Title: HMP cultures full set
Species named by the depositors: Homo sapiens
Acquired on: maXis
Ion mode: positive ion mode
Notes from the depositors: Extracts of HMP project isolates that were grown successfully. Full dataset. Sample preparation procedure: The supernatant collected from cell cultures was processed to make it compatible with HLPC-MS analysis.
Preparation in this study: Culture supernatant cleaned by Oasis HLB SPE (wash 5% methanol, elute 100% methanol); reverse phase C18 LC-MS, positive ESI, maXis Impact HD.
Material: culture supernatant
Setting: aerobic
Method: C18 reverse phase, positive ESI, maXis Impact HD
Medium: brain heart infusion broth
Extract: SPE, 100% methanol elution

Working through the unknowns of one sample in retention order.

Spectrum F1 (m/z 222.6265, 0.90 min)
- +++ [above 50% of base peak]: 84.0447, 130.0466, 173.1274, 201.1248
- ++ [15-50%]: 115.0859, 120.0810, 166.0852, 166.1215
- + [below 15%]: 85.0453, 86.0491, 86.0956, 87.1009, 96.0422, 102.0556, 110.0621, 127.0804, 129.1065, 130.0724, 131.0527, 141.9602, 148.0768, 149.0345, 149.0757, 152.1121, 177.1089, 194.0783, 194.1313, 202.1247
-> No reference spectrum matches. Formula: undetermined.

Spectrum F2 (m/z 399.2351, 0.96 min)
- +++ [above 50% of base peak]: 399.2347 [precursor]
- + [below 15%]: 84.0447 [C4H6NO+], 86.0587, 86.0957 [C5H12N+], 112.0852, 116.0728, 127.0851, 143.0816 [C6H11N2O2+], 155.0786 [C5H9N5O+•], 157.0993, 158.0920 [C6H12N3O2+], 159.0728, 171.0792 [C12H11O+], 175.1169, 183.1469, 187.1064 [C8H15N2O3+], 197.1286 [C10H17N2O2+], 203.1060 [C13H15O2+], 212.1096, 244.1312, 268.1289 [C12H18N3O4+], 284.1096 [C11H16N4O5+•], 284.1513 [C15H18N5O+], 286.1714, 297.1925, 325.1523, 325.1855 [C15H25N4O4+ (C2H6N2O lost)], 357.2181
-> Tentatively Pyroglutamylisoleucylarginine, CCC(C)C(NC(=O)C1CCC(=O)N1)C(=O)NC(CCCN=C(N)N)C(=O)O or a related isomer (C17H30N6O5, [M+H]+). This scan alone may not settle the call. (p = 0.70).
Ranked candidates for C17H30N6O5 [M+H]+: CC(C)CC(NC(=O)C1CCC(=O)N1)C(=O)NC(CCCN=C(N)N)C(=O)O: 12%; Pyroglutamylisoleucylarginine, CCC(C)C(NC(=O)C1CCC(=O)N1)C(=O)NC(CCCN=C(N)N)C(=O)O: 5%; other: 83%

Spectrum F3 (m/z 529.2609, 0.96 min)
- +++ [above 50% of base peak]: 187.1072 [C8H15N2O3+], 244.1286 [C10H18N3O4+], 373.1733
- ++ [15-50%]: 127.0845, 155.0812 [C7H11N2O2+], 159.0765 [C6H11N2O3+], 343.1972, 374.1736, 527.2825
- + [below 15%]: 84.0434 [C4H6NO+], 110.0715 [C5H8N3+], 129.1011 [C6H13N2O+], 141.0653 [C6H9N2O2+], 156.0833, 169.1306, 187.0719, 188.1111, 201.0900 [C13H13O2+], 203.1001, 244.0949, 245.1322, 284.1255, 286.1386 [C12H20N3O5+], 331.1621, 343.1636 [C19H23N2O4+], 344.1982, 355.1558 [C10H23N6O8+], 511.2544
-> Ion C22H37N6O9+, likely [M+H]+ of C22H36N6O9; structure open. (p = 0.84)

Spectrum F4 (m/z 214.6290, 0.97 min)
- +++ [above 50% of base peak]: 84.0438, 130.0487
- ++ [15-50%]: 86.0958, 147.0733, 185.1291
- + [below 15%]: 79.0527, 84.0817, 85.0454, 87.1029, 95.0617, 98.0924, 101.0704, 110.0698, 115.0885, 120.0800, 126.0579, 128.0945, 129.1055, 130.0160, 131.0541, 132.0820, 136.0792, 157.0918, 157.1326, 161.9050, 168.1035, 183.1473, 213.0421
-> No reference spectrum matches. Formula: undetermined.

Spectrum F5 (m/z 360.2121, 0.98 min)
- +++ [above 50% of base peak]: 86.0956 [C5H12N+], 199.1818
- ++ [15-50%]: 140.0718, 227.1780, 247.1306
- + [below 15%]: 84.0451, 87.0995, 98.0601, 116.0674, 118.0852, 129.1032, 132.0989, 133.0588, 155.0782, 185.0923, 200.1842, 203.1038, 213.0850 [C9H13N2O4+], 215.1431 [C15H19O+], 228.1811, 231.0948, 233.1495, 241.0794, 243.1023, 245.1203, 265.0830, 280.1618, 358.2374
-> Ion C16H30N3O6+, likely [M+H]+ of C16H29N3O6; structure open. This scan alone may not settle the call. (p = 0.93).
Ranked candidates for C16H29N3O6 [M+H]+: Ile-Ile-Asp, CCC(C)C(N)C(=O)NC(C(=O)NC(CC(=O)O)C(=O)O)C(C)CC: 10%; Ile-Leu-Asp, CCC(C)C(N)C(=O)NC(CC(C)C)C(=O)NC(CC(=O)O)C(=O)O: 8%; Leu-Ile-Asp, CCC(C)C(NC(=O)C(N)CC(C)C)C(=O)NC(CC(=O)O)C(=O)O: 8%; Leu-Leu-Asp, CC(C)CC(N)C(=O)NC(CC(C)C)C(=O)NC(CC(=O)O)C(=O)O: 6%; other: 68%

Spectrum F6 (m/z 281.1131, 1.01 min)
- +++ [above 50% of base peak]: 120.0797 [C8H10N+]
- ++ [15-50%]: 166.0853 [C9H12NO2+], 235.1067 [C12H15N2O3+ (CH2O2 lost)], 281.1118 [precursor]
- + [below 15%]: 84.0427, 86.0959 [C5H12N+], 87.1036, 90.0556 [C3H8NO2+], 103.0540 [C8H7+], 106.0540, 118.0636, 124.0412, 128.0493 [C9H6N+], 129.1023 [C6H13N2O+], 131.0455 [C4H7N2O3+], 136.0735, 143.0802, 145.0612, 167.0872, 171.0795, 175.1207, 188.1032, 208.1217, 217.0944, 218.0810 [C12H12NO3+ (CH5NO2 lost)], 236.1100, 264.1047, 266.1210
-> [M+H]+ of C13H16N2O5; probably Asp-Phe, NC(CC(=O)O)C(=O)NC(Cc1ccccc1)C(=O)O or a near isomer. (p = 0.80).
Ranked candidates for C13H16N2O5 [M+H]+: beta-aspartyl-phenylalanine, NC(CC(=O)NC(Cc1ccccc1)C(=O)O)C(=O)O: 30%; Asp-Phe, NC(CC(=O)O)C(=O)NC(Cc1ccccc1)C(=O)O: 15%; other: 55%

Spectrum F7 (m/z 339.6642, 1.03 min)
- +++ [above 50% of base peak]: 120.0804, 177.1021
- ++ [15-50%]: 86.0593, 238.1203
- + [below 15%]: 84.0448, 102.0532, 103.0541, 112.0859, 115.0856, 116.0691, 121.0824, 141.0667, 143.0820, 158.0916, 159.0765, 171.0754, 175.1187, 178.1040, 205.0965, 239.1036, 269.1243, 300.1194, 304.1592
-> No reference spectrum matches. Formula: undetermined. Low-mass fragments fit 120.0804 C8H10N+, 86.0593 C4H8NO+.

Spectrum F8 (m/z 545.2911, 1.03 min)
- +++ [above 50% of base peak]: 215.1380 [C10H19N2O3+], 230.1137 [C9H16N3O4+], 331.1613 [C13H23N4O6+], 375.1520 [C14H23N4O8+]
- ++ [15-50%]: 119.0804 [C4H11N2O2+], 171.0760 [C7H11N2O3+], 316.1864 [C14H26N3O5+], 527.2811 [C23H39N6O8+ (H2O lost)]
- + [below 15%]: 86.0596 [C4H8NO+], 101.0712 [C4H9N2O+], 143.0820 [C6H11N2O2+], 143.1171 [C7H15N2O+], 171.1149, 195.0761 [C9H11N2O3+], 213.0863, 216.1419, 231.1154, 242.1152, 247.1113 [C18H15O+], 298.1823, 317.1884, 332.1621, 376.1541, 412.2196 [C18H30N5O6+], 417.1816, 528.2758, 543.2770, 545.2938 [precursor]
-> Ion C23H41N6O9+, likely [M+H]+ of C23H40N6O9; structure open. (p = 0.81).
Ranked candidates for C23H40N6O9 [M+H]+: CC(C)C(NC(=O)C1CCCN1C(=O)C(NC(=O)C(CCC(N)=O)NC(=O)C(N)C(C)O)C(C)O)C(=O)O (in silico): 12%; other: 88%

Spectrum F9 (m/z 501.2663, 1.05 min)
- +++ [above 50% of base peak]: 373.2077 [C16H29N4O6+]
- ++ [15-50%]: 86.0605 [C4H8NO+], 143.0812 [C6H11N2O2+], 171.0757 [C7H11N2O3+], 256.1666, 284.1622 [C18H22NO2+], 374.2093, 384.2217 [C17H30N5O5+], 412.2174 [C18H30N5O6+ (C3H7NO2 lost)]
- + [below 15%]: 84.0442, 86.0950 [C5H12N+], 129.0665 [C5H9N2O2+], 129.1028 [C6H13N2O+], 130.0508, 143.1161, 144.0850, 155.0803, 171.1127 [C8H15N2O2+], 172.0800, 187.1104 [C13H15O+], 188.1039, 203.1382 [C9H19N2O3+], 244.1323, 299.1355, 353.2176, 385.2215, 413.2232, 499.2689
-> Ion C21H37N6O8+, likely [M+H]+ of C21H36N6O8; structure open. (p = 0.79)

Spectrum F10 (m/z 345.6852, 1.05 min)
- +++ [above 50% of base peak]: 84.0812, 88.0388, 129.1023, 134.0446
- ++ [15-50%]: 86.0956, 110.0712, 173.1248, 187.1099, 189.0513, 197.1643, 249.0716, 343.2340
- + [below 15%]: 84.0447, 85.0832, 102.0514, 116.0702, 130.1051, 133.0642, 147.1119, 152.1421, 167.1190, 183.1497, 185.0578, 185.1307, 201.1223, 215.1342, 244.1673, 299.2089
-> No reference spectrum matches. Formula: undetermined. Low-mass fragments fit 116.0702 C5H10NO2+, 88.0388 C3H6NO2+, 86.0956 C5H12N+, 84.0812 C5H10N+, 84.0447 C4H6NO+.

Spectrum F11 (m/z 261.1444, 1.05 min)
- +++ [above 50% of base peak]: 86.0964 [C5H12N+], 132.1012 [C6H14NO2+]
- ++ [15-50%]: 84.0431 [C4H6NO+], 116.0683, 120.0818, 129.1042, 130.0473, 142.0523 [C9H6N2+•], 157.1340 [C8H17N2O+], 198.1133 [C10H16NO3+ (CH5NO2 lost)]
- + [below 15%]: 84.0758, 96.0380, 111.0711, 112.0843, 122.0603 [C7H8NO+], 130.0879, 143.1252, 147.0803 [C10H11O+], 148.0685, 150.0545 [C8H8NO2+], 158.1408, 169.0836, 188.1047, 212.1340, 214.1319, 240.1313, 244.1283, 244.1658
-> Tentatively gamma-Glutamylleucine, CC(C)CC(NC(=O)CCC(N)C(=O)O)C(=O)O or a related isomer (C11H20N2O5, [M+H]+). (p = 0.58).
Ranked candidates for C11H20N2O5 [M+H]+: gamma-Glutamylleucine, CC(C)CC(NC(=O)CCC(N)C(=O)O)C(=O)O: 34%; gamma-Glu-Ile, CCC(C)C(NC(=O)CCC(N)C(=O)O)C(=O)O: 24%; Glu-Leu, CC(C)CC(NC(=O)C(N)CCC(=O)O)C(=O)O: 4%; other: 38%

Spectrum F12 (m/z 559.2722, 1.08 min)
- +++ [above 50% of base peak]: 373.2094
- ++ [15-50%]: 86.0966 [C5H12N+], 143.0809 [C6H11N2O2+], 171.0754 [C7H11N2O3+], 284.1591 [C13H22N3O4+], 374.2112, 470.2260
- + [below 15%]: 84.0441 [C4H6NO+], 86.0596 [C4H8NO+], 102.0554 [C4H8NO2+], 129.1002, 136.0771, 143.1173 [C7H15N2O+], 144.0805, 159.0765 [C6H11N2O3+], 203.1411, 244.1272, 256.1651 [C12H22N3O3+], 285.1564, 357.1413 [C14H21N4O7+], 375.2130, 430.2283 [C18H32N5O7+], 442.2331, 471.2313, 556.2882, 557.2759, 557.3215, 559.2728 [precursor]
-> Ion C23H39N6O10+, likely [M+H]+ of C23H38N6O10; structure open. This scan alone may not settle the call. (p = 0.89)

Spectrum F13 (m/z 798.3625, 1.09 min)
- +++ [above 50% of base peak]: 798.3614 [precursor]
- ++ [15-50%]: 155.0805 [C7H11N2O2+], 187.1075 [C8H15N2O3+], 454.2301
- + [below 15%]: 127.0866 [C6H11N2O+], 141.0685 [C11H9+], 142.0465, 143.0821 [C6H11N2O2+], 152.0318, 159.0755 [C6H11N2O3+], 171.0760 [C7H11N2O3+], 187.0717, 188.1092, 211.1081 [C10H15N2O3+], 242.1143, 244.1291, 252.0966, 268.1287, 270.1069, 284.1283, 325.1467, 327.1292, 357.1763, 424.1852, 442.1909, 455.2310, 511.2480, 612.3019
-> Ion C33H52N9O14+, likely [M+H]+ of C33H51N9O14; structure open. (p = 0.76)

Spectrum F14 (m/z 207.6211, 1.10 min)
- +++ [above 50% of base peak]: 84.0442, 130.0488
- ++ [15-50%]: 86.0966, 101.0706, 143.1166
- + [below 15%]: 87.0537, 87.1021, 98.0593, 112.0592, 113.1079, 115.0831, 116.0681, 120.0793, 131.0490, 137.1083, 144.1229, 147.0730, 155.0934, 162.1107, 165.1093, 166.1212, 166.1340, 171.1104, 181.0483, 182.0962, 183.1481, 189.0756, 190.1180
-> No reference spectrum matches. Formula: undetermined.

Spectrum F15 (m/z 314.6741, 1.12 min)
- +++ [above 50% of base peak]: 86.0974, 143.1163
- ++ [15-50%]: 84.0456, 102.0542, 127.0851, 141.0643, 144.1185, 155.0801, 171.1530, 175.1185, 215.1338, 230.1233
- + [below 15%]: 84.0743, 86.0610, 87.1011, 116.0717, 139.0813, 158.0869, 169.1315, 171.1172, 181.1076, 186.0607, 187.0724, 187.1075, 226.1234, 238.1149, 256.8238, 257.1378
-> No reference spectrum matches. Formula: undetermined. Low-mass fragments fit 102.0542 C4H8NO2+, 86.0974 C5H12N+, 86.0610 C4H8NO+.

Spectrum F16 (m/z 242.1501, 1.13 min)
- +++ [above 50% of base peak]: 86.0956 [C5H12N+], 197.1286 [C10H17N2O2+ (CH3NO lost)], 225.1212 [C11H17N2O3+ (NH3 lost)]
- ++ [15-50%]: 84.0451 [C4H6NO+], 226.1247, 242.1501 [precursor]
- + [below 15%]: 83.0473, 84.0742, 96.0431, 97.9909, 101.0692, 103.0556, 105.0739, 110.0681, 112.0776, 126.0779, 129.0637, 130.0893, 136.1114 [C9H14N+], 141.0676, 147.0805, 149.0293, 180.0055, 198.1308, 212.0858, 216.0847, 227.0931, 238.1350
-> Tentatively CC(C)CC1NC(=O)C(CCC(N)=O)NC1=O or a related isomer (C11H19N3O3, [M+H]+). (p = 0.66).
Ranked candidates for C11H19N3O3 [M+H]+: CC(C)CC1NC(=O)C(CCC(N)=O)NC1=O: 66%; 3-(5-butan-2-yl-3,6-dioxopiperazin-2-yl)propanamide, CCC(C)C1NC(=O)C(CCC(N)=O)NC1=O (in silico): 3%; other: 31%

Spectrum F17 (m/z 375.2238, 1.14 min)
- +++ [above 50% of base peak]: 86.0964 [C5H12N+], 233.1289 [C13H17N2O2+]
- ++ [15-50%]: 86.0592 [C4H8NO+], 116.0699 [C5H10NO2+], 136.0767, 157.0978 [C7H13N2O2+], 171.1127 [C8H15N2O2+], 185.0904 [C8H13N2O3+], 189.1241 [C8H17N2O3+], 199.1800 [C11H23N2O+], 203.1041 [C11H13N3O+•], 234.1272, 261.1264, 262.1278, 373.2064
- + [below 15%]: 84.0821, 91.0555, 129.1033, 132.1009 [C6H14NO2+], 143.1184 [C7H15N2O+], 185.1665, 204.1087, 205.1118, 227.1771, 244.1267 [C10H18N3O4+], 270.1835, 279.1345 [C14H19N2O4+ (C2H12N2O2 lost)], 302.1657
-> Ion C16H31N4O6+, likely [M+H]+ of C16H30N4O6; structure open. Likely class: Polypeptides. This scan alone may not settle the call. (p = 0.93)

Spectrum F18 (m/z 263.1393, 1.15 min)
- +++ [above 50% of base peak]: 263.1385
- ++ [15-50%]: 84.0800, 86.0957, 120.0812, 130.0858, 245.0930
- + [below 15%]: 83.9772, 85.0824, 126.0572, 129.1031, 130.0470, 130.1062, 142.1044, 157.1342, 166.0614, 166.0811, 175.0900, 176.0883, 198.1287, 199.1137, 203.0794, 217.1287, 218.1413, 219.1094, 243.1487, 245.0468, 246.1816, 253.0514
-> Ion C14H19N2O3+, likely [M+H]+ of C14H18N2O3; structure open.

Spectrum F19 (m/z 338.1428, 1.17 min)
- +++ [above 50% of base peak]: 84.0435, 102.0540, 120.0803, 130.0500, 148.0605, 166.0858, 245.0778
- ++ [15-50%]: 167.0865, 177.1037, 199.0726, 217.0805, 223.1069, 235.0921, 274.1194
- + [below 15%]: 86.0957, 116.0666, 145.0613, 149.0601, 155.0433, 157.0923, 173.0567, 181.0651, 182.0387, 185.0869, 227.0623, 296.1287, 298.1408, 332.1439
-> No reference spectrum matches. Formula: undetermined. Low-mass fragments fit 130.0500 C5H8NO3+, 120.0803 C8H10N+, 102.0540 C4H8NO2+, 86.0957 C5H12N+.
